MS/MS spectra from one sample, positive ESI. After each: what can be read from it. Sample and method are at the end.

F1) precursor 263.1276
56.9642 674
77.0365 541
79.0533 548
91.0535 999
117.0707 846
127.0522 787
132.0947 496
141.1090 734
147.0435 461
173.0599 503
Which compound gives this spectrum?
The ion is C15H19O4+. Some main peaks are unassigned, so the spectrum may be mixed. Observed at 6.1 min.

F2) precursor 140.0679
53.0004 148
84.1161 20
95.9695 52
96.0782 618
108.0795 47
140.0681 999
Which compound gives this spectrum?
C5H11NNaO2+; most likely C5H11NO2 as [M+Na]+. No structure assigned. Confidence 0.77. Observed at 6.4 min.
Ranked candidates for C5H11NO2 [M+Na]+: Amyl nitrite, CC(C)CCON=O: 14% | VALINE, CC(C)C(N)C(=O)O: 5% | Isovaline, CCC(C)(N)C(=O)O: 3% | not listed: 78%
Peak assignments: 140.0681 precursor | 96.0782 C4H11NNa+ (CO2 lost) | 53.0004 CH2NaO+ (C4H9NO lost)

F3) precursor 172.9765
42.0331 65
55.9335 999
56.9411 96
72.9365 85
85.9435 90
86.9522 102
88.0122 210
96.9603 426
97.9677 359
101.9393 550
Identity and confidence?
Likely inorganic or metal-containing ion. Confidence 0.80. Observed at 6.3 min.

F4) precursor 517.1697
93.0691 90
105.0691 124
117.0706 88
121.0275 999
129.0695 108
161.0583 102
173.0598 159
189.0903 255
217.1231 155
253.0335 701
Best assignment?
Fragments with one fitting formula: 129.0695 C10H9+, 105.0691 C8H9+, 93.0691 C7H9+. Formula: undetermined. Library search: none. Observed at 6.4 min.

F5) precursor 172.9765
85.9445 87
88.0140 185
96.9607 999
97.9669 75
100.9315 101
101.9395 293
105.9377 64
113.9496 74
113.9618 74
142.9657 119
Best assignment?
Likely inorganic or metal-containing ion. Confidence 0.80. Observed at 6.4 min.

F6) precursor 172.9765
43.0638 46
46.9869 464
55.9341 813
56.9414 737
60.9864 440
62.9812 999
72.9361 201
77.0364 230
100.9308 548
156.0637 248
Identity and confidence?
Likely inorganic or metal-containing ion. Confidence 0.80. Observed at 6.3 min.

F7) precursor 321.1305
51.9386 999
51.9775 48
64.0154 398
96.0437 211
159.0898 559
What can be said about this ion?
Best ion formula, uncertain: C15H22NaO6+. This scan alone may not settle the call. Some main peaks are unassigned, so the spectrum may be mixed. Observed at 6.2 min.

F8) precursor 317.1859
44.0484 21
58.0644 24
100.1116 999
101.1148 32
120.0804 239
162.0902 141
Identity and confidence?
Ranked ion formulas (unconfirmed): C18H25N2O3+ 0.69. If right, neutral C18H24N2O3, [M+H]+. Under C18H25N2O3+: main product ions: 162.0902 C10H12NO+, 120.0804 C8H10N+, 100.1116 C6H14N+. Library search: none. Observed at 6.5 min.

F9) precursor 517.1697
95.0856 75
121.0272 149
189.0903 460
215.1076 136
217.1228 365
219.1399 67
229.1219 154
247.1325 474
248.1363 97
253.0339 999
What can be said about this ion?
Best ion formula, uncertain: C26H29O11+. Confidence 0.59. Observed at 6.5 min.
Peak assignments: 253.0339 C11H9O7+ | 247.1325 C15H19O3+ | 229.1219 C15H17O2+ | 217.1228 C14H17O2+ | 189.0903 C12H13O2+ | 121.0272 C7H5O2+ | 95.0856 C7H11+

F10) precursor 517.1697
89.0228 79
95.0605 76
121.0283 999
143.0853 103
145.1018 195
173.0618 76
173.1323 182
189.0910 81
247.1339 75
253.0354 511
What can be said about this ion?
Fragments with one fitting formula: 173.1323 C13H17+, 143.0853 C11H11+, 95.0605 C5H7N2+, 89.0228 C3H5O3+. Formula: undetermined. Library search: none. Observed at 6.5 min.

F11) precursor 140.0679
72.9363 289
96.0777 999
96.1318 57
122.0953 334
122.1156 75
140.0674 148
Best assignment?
C5H11NNaO2+; most likely C5H11NO2 as [M+Na]+. No structure assigned. Confidence 0.70. Observed at 6.4 min.
Ranked candidates for C5H11NO2 [M+Na]+: VALINE, CC(C)C(N)C(=O)O: 15% | not listed: 85%
Peak assignments: 140.0674 precursor | 96.0777 C4H11NNa+ (CO2 lost)

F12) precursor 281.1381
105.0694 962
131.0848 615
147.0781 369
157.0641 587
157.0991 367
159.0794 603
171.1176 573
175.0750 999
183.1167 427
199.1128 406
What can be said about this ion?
C15H21O5+; most likely C15H20O5 as [M+H]+. No structure assigned. Confidence 0.78. Observed at 6.2 min.
Peak assignments: 183.1167 C14H15+ (CH6O5 lost) | 175.0750 C11H11O2+ (C4H10O3 lost) | 159.0794 C11H11O+ (C4H10O4 lost) | 131.0848 C10H11+ (C5H10O5 lost) | 105.0694 C8H9+ (C7H12O5 lost)

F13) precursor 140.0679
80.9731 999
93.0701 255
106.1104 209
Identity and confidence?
Best ion formula, uncertain: C5H11NNaO2+. This scan alone may not settle the call. Some main peaks are unassigned, so the spectrum may be mixed. Observed at 6.4 min.

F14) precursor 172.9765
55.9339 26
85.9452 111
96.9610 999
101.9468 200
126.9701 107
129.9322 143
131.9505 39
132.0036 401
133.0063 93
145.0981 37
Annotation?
Likely inorganic or metal-containing ion. Confidence 0.65. Observed at 6.4 min.

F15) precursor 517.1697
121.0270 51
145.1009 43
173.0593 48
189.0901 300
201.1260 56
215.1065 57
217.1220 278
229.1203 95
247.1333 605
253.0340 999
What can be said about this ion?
Best ion formula, uncertain: C26H29O11+. Confidence 0.59. Observed at 6.4 min.
Peak assignments: 253.0340 C11H9O7+ | 247.1333 C15H19O3+ | 217.1220 C14H17O2+ | 215.1065 C14H15O2+ | 201.1260 C14H17O+ | 189.0901 C12H13O2+ | 173.0593 C11H9O2+ | 145.1009 C11H13+

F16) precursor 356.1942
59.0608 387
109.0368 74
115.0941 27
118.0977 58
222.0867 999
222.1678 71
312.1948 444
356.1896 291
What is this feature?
Fragments with one fitting formula: 118.0977 C4H12N3O+, 59.0608 C2H7N2+. Formula: undetermined. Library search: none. Observed at 6.5 min.

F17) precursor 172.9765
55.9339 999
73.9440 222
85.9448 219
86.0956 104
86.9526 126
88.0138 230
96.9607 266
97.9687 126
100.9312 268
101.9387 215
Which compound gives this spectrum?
Likely inorganic or metal-containing ion. Confidence 0.80. Observed at 6.4 min.

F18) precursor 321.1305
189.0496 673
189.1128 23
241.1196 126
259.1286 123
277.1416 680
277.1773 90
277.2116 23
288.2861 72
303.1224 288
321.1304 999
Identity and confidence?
Best ion formula, uncertain: C15H22NaO6+. This scan alone may not settle the call. Observed at 6.2 min.

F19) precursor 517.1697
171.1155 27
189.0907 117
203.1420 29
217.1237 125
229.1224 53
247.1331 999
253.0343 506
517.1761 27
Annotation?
Best ion formula, uncertain: C26H29O11+. Confidence 0.59. Observed at 6.4 min.
Peak assignments: 253.0343 C11H9O7+ | 247.1331 C15H19O3+ | 229.1224 C15H17O2+ | 189.0907 C12H13O2+

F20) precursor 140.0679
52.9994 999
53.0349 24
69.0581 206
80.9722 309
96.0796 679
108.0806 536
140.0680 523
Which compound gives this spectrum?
The ion is C5H11NNaO2+. This scan alone may not settle the call. Observed at 6.4 min.

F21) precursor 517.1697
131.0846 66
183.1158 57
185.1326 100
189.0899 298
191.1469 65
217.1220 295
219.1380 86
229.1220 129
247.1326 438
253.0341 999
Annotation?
Best ion formula, uncertain: C26H29O11+. Confidence 0.59. Observed at 6.4 min.
Peak assignments: 253.0341 C11H9O7+ | 247.1326 C15H19O3+ | 229.1220 C15H17O2+ | 219.1380 C14H19O2+ | 217.1220 C14H17O2+ | 189.0899 C12H13O2+ | 185.1326 C14H17+ | 183.1158 C14H15+ | 131.0846 C10H11+

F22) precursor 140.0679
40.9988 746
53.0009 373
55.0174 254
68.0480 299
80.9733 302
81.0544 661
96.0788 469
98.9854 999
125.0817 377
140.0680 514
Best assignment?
The ion is C5H11NNaO2+. This scan alone may not settle the call. Observed at 6.3 min.

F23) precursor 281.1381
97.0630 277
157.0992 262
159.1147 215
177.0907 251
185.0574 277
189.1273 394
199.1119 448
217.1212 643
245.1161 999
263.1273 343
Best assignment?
C15H21O5+; most likely C15H20O5 as [M+H]+. No structure assigned. Confidence 0.79. Observed at 6.2 min.
Peak assignments: 263.1273 C15H19O4+ (H2O lost) | 245.1161 C15H17O3+ (2 H2O lost) | 217.1212 C14H17O2+ (CH2O2 + H2O lost) | 199.1119 C14H15O+ (CH6O4 lost) | 189.1273 C13H17O+ (C2H4O4 lost) | 177.0907 C11H13O2+ (C4H8O3 lost)

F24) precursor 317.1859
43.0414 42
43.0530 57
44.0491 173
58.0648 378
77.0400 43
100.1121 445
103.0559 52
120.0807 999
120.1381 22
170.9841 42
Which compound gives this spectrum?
Fragments with one fitting formula: 120.0807 C8H10N+, 100.1121 C6H14N+, 58.0648 C3H8N+, 44.0491 C2H6N+. Ranked ion formulas (unconfirmed): C18H25N2O3+ 0.44. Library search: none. Observed at 6.5 min.

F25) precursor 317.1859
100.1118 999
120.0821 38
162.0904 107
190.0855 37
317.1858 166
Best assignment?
Ranked ion formulas (unconfirmed): C18H25N2O3+ 0.77. If right, neutral C18H24N2O3, [M+H]+. Under C18H25N2O3+: peaks explained: 162.0904 C10H12NO+, 100.1118 C6H14N+. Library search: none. Observed at 6.5 min.

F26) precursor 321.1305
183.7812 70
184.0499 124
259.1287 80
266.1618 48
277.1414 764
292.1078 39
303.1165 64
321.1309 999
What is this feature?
Best ion formula, uncertain: C15H22NaO6+. Confidence 0.71. Observed at 6.2 min.
Peak assignments: 321.1309 precursor | 277.1414 C14H22NaO4+ (CO2 lost) | 259.1287 C14H20NaO3+ (CH2O3 lost)

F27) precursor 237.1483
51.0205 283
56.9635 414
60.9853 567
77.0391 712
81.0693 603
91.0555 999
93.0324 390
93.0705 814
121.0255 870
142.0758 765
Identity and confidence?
Best ion formula, uncertain: C14H21O3+. Observed at 6.3 min.

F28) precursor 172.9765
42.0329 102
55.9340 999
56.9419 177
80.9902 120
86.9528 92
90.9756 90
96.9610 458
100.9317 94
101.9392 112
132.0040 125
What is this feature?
Likely inorganic or metal-containing ion. Confidence 0.80. Observed at 6.4 min.

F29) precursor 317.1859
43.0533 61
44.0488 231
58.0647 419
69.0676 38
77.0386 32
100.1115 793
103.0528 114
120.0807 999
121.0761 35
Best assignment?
Ranked ion formulas (unconfirmed): C18H25N2O3+ 0.76. If right, neutral C18H24N2O3, [M+H]+. Under C18H25N2O3+: fragments: 120.0807 C8H10N+, 100.1115 C6H14N+, 58.0647 C3H8N+, 44.0488 C2H6N+, 43.0533 C3H7+. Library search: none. Observed at 6.5 min.

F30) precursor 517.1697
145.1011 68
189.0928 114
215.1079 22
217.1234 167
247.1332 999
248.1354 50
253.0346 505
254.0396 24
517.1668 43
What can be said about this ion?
Best ion formula, uncertain: C26H29O11+. Confidence 0.59. Observed at 6.5 min.
Peak assignments: 517.1668 precursor | 253.0346 C11H9O7+ | 247.1332 C15H19O3+ | 145.1011 C11H13+

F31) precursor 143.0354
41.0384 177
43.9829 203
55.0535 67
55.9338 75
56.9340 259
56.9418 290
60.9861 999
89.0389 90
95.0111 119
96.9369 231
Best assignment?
Fragments with one fitting formula: 89.0389 C7H5+, 55.0535 C4H7+, 41.0384 C3H5+. Formula: undetermined. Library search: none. Observed at 6.3 min.

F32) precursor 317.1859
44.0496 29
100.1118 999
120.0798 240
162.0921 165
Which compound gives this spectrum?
Fragments with one fitting formula: 120.0798 C8H10N+, 100.1118 C6H14N+. Formula: undetermined. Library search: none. Observed at 6.5 min.

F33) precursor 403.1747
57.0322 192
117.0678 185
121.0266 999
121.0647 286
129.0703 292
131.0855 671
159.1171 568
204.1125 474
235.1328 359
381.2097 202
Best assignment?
C22H27O7+; most likely C22H26O7 as [M+H]+. No structure assigned. Confidence 0.78. Observed at 6.2 min.
Peak assignments: 235.1328 C14H19O3+ (C8H8O4 lost) | 159.1171 C12H15+ | 131.0855 C10H11+ | 129.0703 C10H9+ | 121.0647 C8H9O+

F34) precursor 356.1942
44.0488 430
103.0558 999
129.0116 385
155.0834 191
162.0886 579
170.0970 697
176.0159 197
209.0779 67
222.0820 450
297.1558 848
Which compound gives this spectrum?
Fragments with one fitting formula: 170.0970 C12H12N+, 44.0488 C2H6N+. Formula: undetermined. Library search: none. Observed at 6.5 min.

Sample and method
Species: Aspergillus section Flavi
MS platform: Agilent Quadrupole Time-of-Flight LC/MS
Time: 7 days
Extract: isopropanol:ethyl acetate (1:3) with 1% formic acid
Medium: Czapek yeast agar (CYA)
Material: agar culture plugs
Title: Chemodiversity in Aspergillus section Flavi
